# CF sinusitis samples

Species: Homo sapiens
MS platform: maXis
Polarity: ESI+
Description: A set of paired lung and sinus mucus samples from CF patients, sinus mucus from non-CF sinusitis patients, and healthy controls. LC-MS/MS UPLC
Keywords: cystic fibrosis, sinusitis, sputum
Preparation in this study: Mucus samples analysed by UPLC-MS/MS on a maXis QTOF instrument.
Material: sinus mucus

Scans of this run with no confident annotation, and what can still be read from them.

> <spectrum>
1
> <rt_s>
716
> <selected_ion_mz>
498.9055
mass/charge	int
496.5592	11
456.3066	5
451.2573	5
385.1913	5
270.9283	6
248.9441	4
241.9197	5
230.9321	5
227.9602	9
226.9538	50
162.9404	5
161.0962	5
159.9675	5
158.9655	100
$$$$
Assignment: Reads as inorganic or metal-containing ion.

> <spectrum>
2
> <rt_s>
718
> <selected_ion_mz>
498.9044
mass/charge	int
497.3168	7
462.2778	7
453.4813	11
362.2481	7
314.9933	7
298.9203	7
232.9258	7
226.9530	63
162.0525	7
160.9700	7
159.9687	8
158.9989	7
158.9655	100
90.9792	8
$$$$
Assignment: Reads as inorganic or metal-containing ion. This scan alone may not settle the call.

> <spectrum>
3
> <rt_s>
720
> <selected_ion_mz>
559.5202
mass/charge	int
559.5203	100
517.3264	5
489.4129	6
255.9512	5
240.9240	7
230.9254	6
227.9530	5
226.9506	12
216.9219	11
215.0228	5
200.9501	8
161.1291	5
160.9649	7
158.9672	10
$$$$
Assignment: Reads as inorganic or metal-containing ion.

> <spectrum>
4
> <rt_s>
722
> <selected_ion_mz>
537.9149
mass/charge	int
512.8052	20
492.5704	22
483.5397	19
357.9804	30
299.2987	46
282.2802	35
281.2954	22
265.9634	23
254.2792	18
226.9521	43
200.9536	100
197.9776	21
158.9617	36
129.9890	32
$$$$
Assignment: Reads as inorganic or metal-containing ion.

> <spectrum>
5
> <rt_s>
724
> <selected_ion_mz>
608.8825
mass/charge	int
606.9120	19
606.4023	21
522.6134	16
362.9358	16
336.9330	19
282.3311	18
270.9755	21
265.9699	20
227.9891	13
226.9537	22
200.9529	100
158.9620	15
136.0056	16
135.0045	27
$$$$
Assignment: Reads as inorganic or metal-containing ion.

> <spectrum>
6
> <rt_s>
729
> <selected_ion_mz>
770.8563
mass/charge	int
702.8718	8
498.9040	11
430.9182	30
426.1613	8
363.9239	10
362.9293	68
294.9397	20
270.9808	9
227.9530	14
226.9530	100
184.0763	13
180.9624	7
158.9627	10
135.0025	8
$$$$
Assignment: Probably not a sample metabolite as such: salt cluster ion, C11H7O18F6Na10+. This scan alone may not settle the call.

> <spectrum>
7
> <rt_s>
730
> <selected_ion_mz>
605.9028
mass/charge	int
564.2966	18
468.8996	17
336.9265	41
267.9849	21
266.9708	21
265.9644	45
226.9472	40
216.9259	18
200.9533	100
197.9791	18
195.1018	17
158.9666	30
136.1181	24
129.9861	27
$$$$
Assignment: Reads as inorganic or metal-containing ion.

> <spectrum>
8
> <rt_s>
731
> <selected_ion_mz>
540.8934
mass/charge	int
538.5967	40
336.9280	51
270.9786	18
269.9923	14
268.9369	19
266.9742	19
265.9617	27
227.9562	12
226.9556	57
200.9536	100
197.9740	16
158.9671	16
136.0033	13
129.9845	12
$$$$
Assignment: Reads as inorganic or metal-containing ion.

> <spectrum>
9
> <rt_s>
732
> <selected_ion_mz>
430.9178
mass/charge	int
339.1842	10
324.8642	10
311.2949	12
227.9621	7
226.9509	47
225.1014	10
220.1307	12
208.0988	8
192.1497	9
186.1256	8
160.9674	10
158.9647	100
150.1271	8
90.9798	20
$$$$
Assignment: Reads as inorganic or metal-containing ion. This scan alone may not settle the call.

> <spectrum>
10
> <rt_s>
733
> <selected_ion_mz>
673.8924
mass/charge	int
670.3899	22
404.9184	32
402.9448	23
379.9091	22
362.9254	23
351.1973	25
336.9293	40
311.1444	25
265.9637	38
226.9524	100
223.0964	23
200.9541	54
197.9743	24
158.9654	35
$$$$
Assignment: Reads as inorganic or metal-containing ion.

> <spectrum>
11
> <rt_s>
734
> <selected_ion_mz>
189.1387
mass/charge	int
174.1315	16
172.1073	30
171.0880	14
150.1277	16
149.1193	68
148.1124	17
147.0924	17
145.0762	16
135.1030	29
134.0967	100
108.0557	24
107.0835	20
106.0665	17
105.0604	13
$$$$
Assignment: Not annotated.

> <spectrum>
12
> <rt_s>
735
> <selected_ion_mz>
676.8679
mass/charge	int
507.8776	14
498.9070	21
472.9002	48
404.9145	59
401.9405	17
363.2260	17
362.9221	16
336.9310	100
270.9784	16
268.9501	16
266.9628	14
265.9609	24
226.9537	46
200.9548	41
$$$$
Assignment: Reads as inorganic or metal-containing ion.

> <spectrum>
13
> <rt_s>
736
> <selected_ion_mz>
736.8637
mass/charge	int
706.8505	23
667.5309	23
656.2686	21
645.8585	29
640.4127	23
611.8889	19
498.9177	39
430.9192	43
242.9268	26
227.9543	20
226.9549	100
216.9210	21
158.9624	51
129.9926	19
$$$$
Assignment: Precursor loses CH2O to 706.8505.

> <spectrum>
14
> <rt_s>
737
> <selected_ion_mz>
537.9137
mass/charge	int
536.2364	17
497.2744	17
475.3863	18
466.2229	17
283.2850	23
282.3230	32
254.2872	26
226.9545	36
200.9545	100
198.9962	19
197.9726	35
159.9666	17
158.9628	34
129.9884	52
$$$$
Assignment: Reads as inorganic or metal-containing ion.

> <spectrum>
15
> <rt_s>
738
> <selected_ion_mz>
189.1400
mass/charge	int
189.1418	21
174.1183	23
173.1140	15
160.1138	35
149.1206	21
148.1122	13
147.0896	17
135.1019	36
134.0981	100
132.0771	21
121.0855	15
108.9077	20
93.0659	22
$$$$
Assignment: The ion is C12H17N2+. This scan alone may not settle the call.
